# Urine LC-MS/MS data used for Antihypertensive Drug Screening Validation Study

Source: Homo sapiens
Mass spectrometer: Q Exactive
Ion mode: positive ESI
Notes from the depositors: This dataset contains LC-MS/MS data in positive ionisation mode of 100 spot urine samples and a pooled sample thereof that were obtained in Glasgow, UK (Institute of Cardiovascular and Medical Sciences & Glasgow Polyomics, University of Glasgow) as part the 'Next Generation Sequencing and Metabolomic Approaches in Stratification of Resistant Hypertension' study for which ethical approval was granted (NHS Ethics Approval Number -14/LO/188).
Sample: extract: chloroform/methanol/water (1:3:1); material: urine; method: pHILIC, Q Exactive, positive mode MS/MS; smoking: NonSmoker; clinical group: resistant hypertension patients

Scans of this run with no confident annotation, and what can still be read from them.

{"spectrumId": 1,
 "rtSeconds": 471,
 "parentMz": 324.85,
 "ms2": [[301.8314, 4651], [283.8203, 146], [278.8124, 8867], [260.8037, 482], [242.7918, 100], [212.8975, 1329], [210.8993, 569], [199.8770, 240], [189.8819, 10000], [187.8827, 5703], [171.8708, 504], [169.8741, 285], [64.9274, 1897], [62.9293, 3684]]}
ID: Reads as inorganic or metal-containing ion.

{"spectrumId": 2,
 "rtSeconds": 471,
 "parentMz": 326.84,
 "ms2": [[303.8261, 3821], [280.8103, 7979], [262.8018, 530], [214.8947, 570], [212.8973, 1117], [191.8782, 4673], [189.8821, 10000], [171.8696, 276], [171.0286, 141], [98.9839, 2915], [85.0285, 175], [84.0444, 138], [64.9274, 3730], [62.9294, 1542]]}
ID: Reads as inorganic or metal-containing ion.

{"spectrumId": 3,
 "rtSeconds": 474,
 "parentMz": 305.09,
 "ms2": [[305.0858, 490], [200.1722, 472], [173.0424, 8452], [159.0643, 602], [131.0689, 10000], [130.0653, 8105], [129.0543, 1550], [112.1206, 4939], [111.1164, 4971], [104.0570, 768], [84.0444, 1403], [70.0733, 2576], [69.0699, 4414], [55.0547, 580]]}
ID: Low-mass fragments fit 130.0653 C9H8N+, 129.0543 C6H9O3+, 111.1164 C8H15+, 84.0444 C4H6NO+, 69.0699 C5H9+, 55.0547 C4H7+. Possible markers: 130.0653 (indole methylene).
